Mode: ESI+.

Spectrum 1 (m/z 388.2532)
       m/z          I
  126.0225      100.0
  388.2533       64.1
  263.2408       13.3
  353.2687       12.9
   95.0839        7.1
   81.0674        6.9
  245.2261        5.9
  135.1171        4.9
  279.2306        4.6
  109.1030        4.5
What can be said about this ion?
Likely formula C20H37NO4S ([M+H]+, ion C20H38NO4S+). Likely class: Fatty Acyls. RT 7.4 min.
Fragment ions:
  388.2533 = C20H38NO4S+ precursor
  245.2261 = C18H29+
  135.1171 = C10H15+
  126.0225 = C2H8NO3S+
  109.1030 = C8H13+

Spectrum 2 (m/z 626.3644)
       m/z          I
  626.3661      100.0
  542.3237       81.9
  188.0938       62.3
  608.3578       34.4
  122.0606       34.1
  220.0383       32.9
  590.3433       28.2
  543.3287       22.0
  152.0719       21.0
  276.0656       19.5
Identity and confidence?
Mass differences fit H2O to 608.3578, 2 H2O to 590.3433. No confident formula. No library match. RT 7.7 min.

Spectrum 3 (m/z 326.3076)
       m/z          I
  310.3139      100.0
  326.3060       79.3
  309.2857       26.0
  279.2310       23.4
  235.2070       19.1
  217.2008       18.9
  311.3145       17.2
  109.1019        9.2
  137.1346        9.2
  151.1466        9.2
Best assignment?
Tentative composition C20H40NO2+. Some main peaks are unassigned, so the spectrum may be mixed. RT 8.2 min.

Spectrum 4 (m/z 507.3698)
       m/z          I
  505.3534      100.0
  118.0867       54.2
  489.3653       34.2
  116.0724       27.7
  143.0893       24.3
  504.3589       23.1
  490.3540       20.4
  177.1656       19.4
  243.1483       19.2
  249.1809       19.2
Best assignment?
Small ions: 118.0867 C5H12NO2+, 116.0724 C5H10NO2+. No confident formula. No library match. RT 6.4 min.

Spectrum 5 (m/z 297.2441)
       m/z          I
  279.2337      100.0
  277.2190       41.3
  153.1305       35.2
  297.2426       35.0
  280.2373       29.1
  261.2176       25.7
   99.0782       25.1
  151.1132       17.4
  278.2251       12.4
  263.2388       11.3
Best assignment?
Ion formula C18H33O3+; adduct and structure open. RT 8.2 min.

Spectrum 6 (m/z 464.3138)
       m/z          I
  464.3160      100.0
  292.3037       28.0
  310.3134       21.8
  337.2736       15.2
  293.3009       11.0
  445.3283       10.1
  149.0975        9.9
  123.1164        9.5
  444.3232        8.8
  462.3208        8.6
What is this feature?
Ion formula C23H47NO6P+; adduct and structure open. This scan alone may not settle the call. RT 8.3 min.

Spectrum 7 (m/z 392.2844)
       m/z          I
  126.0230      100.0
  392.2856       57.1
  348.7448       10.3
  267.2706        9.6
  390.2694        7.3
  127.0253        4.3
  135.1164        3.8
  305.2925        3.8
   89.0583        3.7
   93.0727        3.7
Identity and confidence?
Tentatively Tau-C18:0, CCCCCCCCCCCCCCCCCC(=O)NCCS(=O)(=O)O or a related isomer (C20H41NO4S, [M+H]+). Likely class: Fatty Acyls. RT 8.9 min.
Fragment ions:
  392.2856 = C20H42NO4S+ precursor
  267.2706 = C18H35O+
  126.0230 = C2H8NO3S+
Ranked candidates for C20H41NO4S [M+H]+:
  Tau-C18:0, CCCCCCCCCCCCCCCCCC(=O)NCCS(=O)(=O)O, p=0.43
  not listed, p=0.57

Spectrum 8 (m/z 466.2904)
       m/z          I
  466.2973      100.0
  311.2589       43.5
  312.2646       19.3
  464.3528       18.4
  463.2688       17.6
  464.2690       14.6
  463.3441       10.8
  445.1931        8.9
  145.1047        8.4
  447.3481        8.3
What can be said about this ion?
Tentative composition C22H45NO7P+. This scan alone may not settle the call. RT 7.0 min.

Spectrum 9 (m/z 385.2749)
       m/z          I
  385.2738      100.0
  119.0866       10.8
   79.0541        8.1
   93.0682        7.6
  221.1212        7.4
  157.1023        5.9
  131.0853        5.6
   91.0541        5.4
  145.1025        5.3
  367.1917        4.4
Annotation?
Ion formula C25H37O3+; adduct and structure open. RT 8.9 min.

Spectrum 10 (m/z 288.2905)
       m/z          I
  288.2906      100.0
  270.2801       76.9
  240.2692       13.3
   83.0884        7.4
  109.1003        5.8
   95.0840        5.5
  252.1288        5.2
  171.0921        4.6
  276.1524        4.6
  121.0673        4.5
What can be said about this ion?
Likely formula C17H37NO2 ([M+H]+, ion C17H38NO2+). RT 6.8 min.
Fragment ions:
  288.2906 = C17H38NO2+ precursor
  270.2801 = C17H36NO+ (H2O lost)
  240.2692 = C16H34N+ (CH4O2 lost)
  109.1003 = C8H13+

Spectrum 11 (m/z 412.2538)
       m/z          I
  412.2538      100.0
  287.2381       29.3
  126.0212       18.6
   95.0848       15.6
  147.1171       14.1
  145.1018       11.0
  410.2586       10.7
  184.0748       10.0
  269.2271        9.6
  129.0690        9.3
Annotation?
Small ions: 145.1018 C11H13+. No confident formula. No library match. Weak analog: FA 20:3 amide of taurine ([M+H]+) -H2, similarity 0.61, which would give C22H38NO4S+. RT 7.6 min.

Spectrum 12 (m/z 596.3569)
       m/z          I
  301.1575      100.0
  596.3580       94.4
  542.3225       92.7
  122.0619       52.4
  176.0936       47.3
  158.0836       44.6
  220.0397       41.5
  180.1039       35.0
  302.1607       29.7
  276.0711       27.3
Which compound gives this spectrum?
Mass differences fit 3 H2O to 542.3225. No confident formula. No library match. RT 7.9 min.

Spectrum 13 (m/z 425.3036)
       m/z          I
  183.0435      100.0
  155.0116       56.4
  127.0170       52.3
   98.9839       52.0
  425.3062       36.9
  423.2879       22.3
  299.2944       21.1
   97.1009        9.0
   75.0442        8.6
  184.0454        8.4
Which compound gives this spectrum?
Tentative composition C21H46O6P+. RT 9.6 min.
Fragment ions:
  425.3062 = C21H46O6P+ precursor
  299.2944 = C19H39O2+
  155.0116 = C3H8O5P+
  127.0170 = C2H8O4P+
  98.9839 = H4O4P+
  97.1009 = C7H13+
  75.0442 = C3H7O2+
Ranked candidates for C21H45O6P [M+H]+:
  2,3-dihydroxypropyl 16-methylheptadecyl hydrogen phosphate, CC(C)CCCCCCCCCCCCCCCOP(=O)(O)OCC(O)CO, p=0.19
  2,3-dihydroxypropyl octadecyl hydrogen phosphate, CCCCCCCCCCCCCCCCCCOP(=O)(O)OCC(O)CO, p=0.15
  CCCCCCCCCCCCCCCCCCOCC(CO)OP(=O)(O)O, p=0.05
  not listed, p=0.61

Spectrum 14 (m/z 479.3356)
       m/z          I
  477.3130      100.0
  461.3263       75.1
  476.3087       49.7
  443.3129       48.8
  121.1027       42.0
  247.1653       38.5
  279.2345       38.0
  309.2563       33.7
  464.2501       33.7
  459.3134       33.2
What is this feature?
Mass differences fit H2O to 461.3263, 2 H2O to 443.3129. Small ions: 121.1027 C9H13+. No confident formula. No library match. RT 6.4 min.

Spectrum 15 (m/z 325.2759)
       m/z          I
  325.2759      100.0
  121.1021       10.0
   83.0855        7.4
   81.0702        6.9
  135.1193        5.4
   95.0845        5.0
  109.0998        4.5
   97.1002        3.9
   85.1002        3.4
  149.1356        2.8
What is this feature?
Tentative composition C20H37O3+. RT 9.2 min.
Fragment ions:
  325.2759 = C20H37O3+ precursor
  121.1021 = C9H13+
  97.1002 = C7H13+
  85.1002 = C6H13+
  83.0855 = C6H11+
  81.0702 = C6H9+

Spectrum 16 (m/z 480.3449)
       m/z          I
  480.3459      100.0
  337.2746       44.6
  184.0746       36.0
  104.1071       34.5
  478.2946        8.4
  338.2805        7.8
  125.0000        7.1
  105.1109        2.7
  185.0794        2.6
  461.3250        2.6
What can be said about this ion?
Likely the lipid LPC O-16:1 (C24H50NO6P, [M+H]+). RT 7.2 min.
Fragment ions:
  480.3459 = C24H51NO6P+ precursor
  337.2746 = C21H37O3+
  184.0746 = C5H15NO4P+
  125.0000 = C2H6O4P+
  104.1071 = C5H14NO+

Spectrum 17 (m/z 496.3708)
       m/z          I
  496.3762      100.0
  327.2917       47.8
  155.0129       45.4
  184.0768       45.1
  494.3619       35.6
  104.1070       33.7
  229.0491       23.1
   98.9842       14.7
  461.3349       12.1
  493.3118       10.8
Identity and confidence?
Mass differences fit H2O + NH3 to 461.3349. Small ions: 104.1070 C5H14NO+. No confident formula. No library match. RT 8.4 min.

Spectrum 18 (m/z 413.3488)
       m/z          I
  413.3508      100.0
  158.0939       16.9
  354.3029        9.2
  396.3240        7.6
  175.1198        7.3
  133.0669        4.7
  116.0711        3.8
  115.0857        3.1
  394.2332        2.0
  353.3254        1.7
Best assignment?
Likely formula C22H44N4O3 ([M+H]+, ion C22H45N4O3+). Likely class: Carboxylic acids and derivatives. RT 7.3 min.
Fragment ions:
  413.3508 = C22H45N4O3+ precursor
  396.3240 = C22H42N3O3+ (NH3 lost)
  354.3029 = C21H40NO3+ (CH5N3 lost)
  175.1198 = C6H15N4O2+
  158.0939 = C6H12N3O2+
  116.0711 = C5H10NO2+
  115.0857 = C5H11N2O+
Ranked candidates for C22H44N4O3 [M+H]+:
  C16:0 N-Acyl Arginine, CCCCCCCCCCCCCCCC(=O)NC(CCCN=C(N)N)C(=O)O, p=0.15
  not listed, p=0.85

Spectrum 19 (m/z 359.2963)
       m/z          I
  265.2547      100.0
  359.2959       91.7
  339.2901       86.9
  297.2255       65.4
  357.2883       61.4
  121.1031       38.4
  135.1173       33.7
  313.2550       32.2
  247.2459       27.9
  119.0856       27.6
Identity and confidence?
Tentative composition C24H39O2+. This spectrum alone may not be enough to confirm it. RT 10.3 min.

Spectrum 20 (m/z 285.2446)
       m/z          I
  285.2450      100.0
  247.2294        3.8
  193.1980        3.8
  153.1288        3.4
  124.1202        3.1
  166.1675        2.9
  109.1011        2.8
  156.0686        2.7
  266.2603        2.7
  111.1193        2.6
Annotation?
Tentative composition C17H33O3+. RT 8.4 min.

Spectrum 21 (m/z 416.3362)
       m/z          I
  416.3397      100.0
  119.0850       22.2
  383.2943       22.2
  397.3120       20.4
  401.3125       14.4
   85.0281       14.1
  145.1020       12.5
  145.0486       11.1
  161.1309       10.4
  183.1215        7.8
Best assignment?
Tentative composition C23H46NO5+. This scan alone may not settle the call. RT 7.1 min.

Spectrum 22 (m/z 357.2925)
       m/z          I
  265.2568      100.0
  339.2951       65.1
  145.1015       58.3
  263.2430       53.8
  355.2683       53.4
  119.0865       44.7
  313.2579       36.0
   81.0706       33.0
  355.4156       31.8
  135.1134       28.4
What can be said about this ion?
Small ions: 145.1015 C11H13+, 119.0865 C9H11+, 81.0706 C6H9+. No confident formula. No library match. RT 10.2 min.

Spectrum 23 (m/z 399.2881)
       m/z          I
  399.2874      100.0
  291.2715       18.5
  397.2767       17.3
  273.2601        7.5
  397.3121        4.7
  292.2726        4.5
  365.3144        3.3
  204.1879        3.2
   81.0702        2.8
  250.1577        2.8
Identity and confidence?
Small ions: 81.0702 C6H9+. No confident formula. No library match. RT 10.3 min.

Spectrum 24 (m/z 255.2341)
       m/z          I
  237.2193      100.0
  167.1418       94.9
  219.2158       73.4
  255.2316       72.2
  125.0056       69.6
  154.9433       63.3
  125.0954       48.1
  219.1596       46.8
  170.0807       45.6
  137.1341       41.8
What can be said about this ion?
Ion formula C16H31O2+; adduct and structure open. This scan alone may not settle the call. Some main peaks are unassigned, so the spectrum may be mixed. RT 7.3 min.

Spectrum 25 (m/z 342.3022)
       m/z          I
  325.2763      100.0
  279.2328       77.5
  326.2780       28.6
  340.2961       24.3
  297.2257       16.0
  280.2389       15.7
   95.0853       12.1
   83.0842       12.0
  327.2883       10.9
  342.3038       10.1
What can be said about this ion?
A weak lead: FA 18:2;O ethyl ester, C20H36O3, [M+NH4]+. RT 10.1 min.
Fragment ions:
  342.3038 = C20H40NO3+ precursor
  325.2763 = C20H37O3+ (NH3 lost)
  279.2328 = C18H31O2+ (C2H9NO lost)
  95.0853 = C7H11+

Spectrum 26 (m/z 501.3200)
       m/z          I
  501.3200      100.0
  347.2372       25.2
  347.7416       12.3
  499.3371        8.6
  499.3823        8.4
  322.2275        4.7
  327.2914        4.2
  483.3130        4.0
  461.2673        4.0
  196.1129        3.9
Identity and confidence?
Mass differences fit H2O to 483.3130. No confident formula. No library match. RT 8.5 min.

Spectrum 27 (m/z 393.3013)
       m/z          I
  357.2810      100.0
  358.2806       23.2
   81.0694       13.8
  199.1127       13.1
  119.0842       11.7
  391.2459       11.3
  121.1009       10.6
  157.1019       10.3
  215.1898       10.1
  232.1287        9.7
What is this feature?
Tentatively Hyodeoxycholic acid, CC(CCC(=O)O)C1CCC2C3CC(O)C4CC(O)CCC4(C)C3CCC12C or a related isomer (C24H40O4, [M+H]+). Likely class: Steroids and steroid derivatives. RT 6.9 min.
Fragment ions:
  357.2810 = C24H37O2+ (2 H2O lost)
  199.1127 = C14H15O+
  157.1019 = C12H13+
  121.1009 = C9H13+
  81.0694 = C6H9+
Ranked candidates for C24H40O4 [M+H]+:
  Hyodeoxycholic acid, CC(CCC(=O)O)C1CCC2C3CC(O)C4CC(O)CCC4(C)C3CCC12C, p=0.10
  ChenoDeoxyCholic acid, CC(CCC(=O)O)C1CCC2C3C(O)CC4CC(O)CCC4(C)C3CCC12C, p=0.06
  Deoxycholic acid, CC(CCC(=O)O)C1CCC2C3CCC4CC(O)CCC4(C)C3CC(O)C12C, p=0.05
  not listed, p=0.79

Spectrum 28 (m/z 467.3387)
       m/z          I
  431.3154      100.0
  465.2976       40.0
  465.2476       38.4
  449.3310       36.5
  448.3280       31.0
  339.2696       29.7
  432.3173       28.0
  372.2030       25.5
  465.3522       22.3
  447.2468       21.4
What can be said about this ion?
Tentative composition C27H47O6+. RT 6.4 min.

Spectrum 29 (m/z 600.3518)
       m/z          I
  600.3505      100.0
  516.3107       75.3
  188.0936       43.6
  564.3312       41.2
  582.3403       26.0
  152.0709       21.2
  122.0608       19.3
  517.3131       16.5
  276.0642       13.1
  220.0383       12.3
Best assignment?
Mass differences fit H2O to 582.3403, 2 H2O to 564.3312. Candidate ion formulas, none certain: C29H50N3O10+, score 0.46. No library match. RT 7.5 min.

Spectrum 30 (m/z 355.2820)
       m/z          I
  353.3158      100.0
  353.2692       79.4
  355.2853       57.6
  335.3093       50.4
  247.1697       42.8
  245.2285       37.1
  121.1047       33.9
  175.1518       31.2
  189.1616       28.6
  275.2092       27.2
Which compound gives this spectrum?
Tentative composition C21H39O4+. This scan alone may not settle the call. Some main peaks are unassigned, so the spectrum may be mixed. RT 7.3 min.

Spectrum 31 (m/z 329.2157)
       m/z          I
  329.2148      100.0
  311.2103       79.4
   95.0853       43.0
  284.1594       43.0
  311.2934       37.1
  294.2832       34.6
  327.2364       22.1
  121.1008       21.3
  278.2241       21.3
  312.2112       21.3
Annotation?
Mass differences fit C2H7N to 284.1594. No confident formula. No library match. RT 6.5 min.

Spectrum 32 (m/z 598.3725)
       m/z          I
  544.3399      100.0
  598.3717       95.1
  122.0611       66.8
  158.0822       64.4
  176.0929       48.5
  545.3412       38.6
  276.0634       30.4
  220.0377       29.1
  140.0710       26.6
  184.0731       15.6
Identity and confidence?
Mass differences fit 3 H2O to 544.3399. No confident formula. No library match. RT 8.6 min.

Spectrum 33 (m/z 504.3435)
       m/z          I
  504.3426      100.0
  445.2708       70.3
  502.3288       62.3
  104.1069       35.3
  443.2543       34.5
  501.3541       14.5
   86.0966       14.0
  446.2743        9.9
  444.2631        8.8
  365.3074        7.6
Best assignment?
A weak lead: LPC O-16:0, C24H52NO6P, [M+Na]+. RT 7.8 min.
Fragment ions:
  504.3426 = C24H52NNaO6P+ precursor
  445.2708 = C21H43NaO6P+ (C3H9N lost)
  365.3074 = C23H41O3+
  104.1069 = C5H14NO+
  86.0966 = C5H12N+

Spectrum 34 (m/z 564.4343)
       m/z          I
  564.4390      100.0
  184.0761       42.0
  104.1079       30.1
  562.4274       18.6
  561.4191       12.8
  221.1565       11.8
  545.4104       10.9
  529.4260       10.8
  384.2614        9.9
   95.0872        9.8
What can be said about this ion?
Small ions: 104.1079 C5H14NO+, 95.0872 C7H11+. No confident formula. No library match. RT 10.0 min.

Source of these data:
Source: Mus musculus
Instrument: maXis
Preparation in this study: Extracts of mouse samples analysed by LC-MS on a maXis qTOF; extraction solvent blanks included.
Title: Steatohepatitis progresses to cancer via immunosuppression of HCC
